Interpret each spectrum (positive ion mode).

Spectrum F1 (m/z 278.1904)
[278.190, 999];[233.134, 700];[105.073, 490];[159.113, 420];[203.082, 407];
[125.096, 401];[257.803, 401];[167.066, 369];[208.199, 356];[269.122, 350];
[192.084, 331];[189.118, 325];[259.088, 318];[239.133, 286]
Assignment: Composition C20H24N+; not identified further. A better scan would help confirm this. Much of the strong signal is not assigned to this ion. Elutes at 4.5 min.

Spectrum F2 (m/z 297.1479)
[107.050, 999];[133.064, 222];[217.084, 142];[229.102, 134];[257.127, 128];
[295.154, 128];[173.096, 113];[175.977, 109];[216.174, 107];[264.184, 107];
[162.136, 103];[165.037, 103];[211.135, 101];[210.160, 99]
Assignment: Ion C19H21O3+, likely [M+H]+ of C19H20O3; structure open. A better scan would help confirm this. Estimated probability 0.80. Elutes at 4.5 min.
Peak assignments: 229.102 = C18H13+ (CH8O3 lost); 173.096 = C12H13O+; 133.064 = C9H9O+; 107.050 = C7H7O+
Candidates for C19H20O3 [M+H]+, with the chance of each: Platyphyllenone, O=C(C=CCCc1ccc(O)cc1)CCc1ccc(O)cc1: 0.19; something else: 0.81

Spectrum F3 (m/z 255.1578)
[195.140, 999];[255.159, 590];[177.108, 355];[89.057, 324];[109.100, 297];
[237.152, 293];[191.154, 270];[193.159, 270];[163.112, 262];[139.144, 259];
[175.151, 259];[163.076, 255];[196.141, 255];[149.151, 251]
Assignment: Neutral losses: C6H10O4 to 109.100. Small ions: 163.112 C11H15O+. Elutes at 4.6 min.

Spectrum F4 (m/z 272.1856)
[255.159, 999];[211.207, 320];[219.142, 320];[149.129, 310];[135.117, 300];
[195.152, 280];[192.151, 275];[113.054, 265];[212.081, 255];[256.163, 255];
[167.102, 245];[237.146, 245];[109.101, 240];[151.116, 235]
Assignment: Tentative composition C14H26NO4+. Much of the strong signal is not assigned to this ion. Elutes at 4.7 min.

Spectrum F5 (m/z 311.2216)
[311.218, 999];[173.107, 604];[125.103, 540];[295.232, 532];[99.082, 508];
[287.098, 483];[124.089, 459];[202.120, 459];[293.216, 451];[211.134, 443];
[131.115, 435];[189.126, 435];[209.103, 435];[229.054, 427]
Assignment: Small ions: 173.107 C11H13N2+. Elutes at 4.5 min.

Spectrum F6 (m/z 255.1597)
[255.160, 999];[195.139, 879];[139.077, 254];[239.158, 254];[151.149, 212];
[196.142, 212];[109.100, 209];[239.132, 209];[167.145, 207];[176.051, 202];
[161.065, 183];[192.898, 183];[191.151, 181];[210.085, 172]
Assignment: Tentative composition C14H23O4+. Elutes at 4.7 min.

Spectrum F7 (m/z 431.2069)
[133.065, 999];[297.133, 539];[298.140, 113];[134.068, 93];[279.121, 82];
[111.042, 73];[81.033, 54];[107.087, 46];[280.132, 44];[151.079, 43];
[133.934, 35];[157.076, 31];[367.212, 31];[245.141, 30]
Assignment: Ion C24H31O7+, likely [M+H]+ of C24H30O7; structure open. Likely class: Benzene and substituted derivatives. Estimated probability 0.85. Elutes at 5.1 min.
Peak assignments: 298.140 = C15H22O6+•; 297.133 = C15H21O6+; 133.065 = C9H9O+; 81.033 = C5H5O+

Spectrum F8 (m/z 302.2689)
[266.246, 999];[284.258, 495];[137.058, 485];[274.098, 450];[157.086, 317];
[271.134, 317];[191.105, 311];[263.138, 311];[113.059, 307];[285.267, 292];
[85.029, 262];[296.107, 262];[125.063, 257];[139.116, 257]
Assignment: Tentative composition C17H36NO3+. A better scan would help confirm this. Much of the strong signal is not assigned to this ion. Elutes at 4.7 min.

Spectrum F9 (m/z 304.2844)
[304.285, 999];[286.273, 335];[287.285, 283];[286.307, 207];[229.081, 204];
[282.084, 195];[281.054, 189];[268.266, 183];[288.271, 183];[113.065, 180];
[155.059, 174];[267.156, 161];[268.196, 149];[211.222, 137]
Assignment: Composition C17H38NO3+; not identified further. A better scan would help confirm this. Elutes at 5.2 min.

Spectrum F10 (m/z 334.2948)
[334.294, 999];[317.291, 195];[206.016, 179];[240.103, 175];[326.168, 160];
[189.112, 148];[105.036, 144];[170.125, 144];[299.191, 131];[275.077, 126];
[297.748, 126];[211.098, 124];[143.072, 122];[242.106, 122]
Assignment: Tentative composition C18H40NO4+. A better scan would help confirm this. Much of the strong signal is not assigned to this ion. Elutes at 5.1 min.

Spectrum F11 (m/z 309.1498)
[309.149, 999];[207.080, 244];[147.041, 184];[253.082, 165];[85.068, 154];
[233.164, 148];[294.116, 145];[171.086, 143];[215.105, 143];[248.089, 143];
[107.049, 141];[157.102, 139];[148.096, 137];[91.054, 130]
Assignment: Tentative composition C20H21O3+. A better scan would help confirm this. Much of the strong signal is not assigned to this ion. Elutes at 4.9 min.

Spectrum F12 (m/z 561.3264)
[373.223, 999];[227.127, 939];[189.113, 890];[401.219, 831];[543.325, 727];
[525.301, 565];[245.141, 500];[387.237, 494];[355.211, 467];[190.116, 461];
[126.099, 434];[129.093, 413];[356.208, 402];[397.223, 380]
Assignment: Tentative composition C28H49O11+. A better scan would help confirm this. Much of the strong signal is not assigned to this ion. Elutes at 5.1 min.

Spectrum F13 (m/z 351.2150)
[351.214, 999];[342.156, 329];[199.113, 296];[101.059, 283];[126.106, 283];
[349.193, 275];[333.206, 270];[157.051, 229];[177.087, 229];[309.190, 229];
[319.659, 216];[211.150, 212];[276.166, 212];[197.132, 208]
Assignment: Tentative composition C18H32NaO5+. This ion alone may not settle the call. Elutes at 4.6 min.

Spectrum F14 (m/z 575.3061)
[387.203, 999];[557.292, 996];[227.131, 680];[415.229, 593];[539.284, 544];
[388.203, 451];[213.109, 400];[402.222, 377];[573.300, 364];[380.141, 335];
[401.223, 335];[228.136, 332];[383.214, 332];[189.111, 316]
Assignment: Tentative composition C28H47O12+. This spectrum alone may not be enough to confirm it. Elutes at 5.0 min.

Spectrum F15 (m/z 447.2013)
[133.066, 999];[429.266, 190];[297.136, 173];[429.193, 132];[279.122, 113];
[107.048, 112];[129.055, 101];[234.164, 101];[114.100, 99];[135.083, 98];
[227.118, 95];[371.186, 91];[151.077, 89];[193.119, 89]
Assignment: Tentative composition C24H31O8+. Elutes at 4.7 min.

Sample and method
Organism or sample type: Homo sapiens
Mass spectrometer: maXis
This injection: material: skin swab; method: C18 reverse phase, ESI positive, maXis; extract: ethanol-water (1:1); clinical group: healthy
Study: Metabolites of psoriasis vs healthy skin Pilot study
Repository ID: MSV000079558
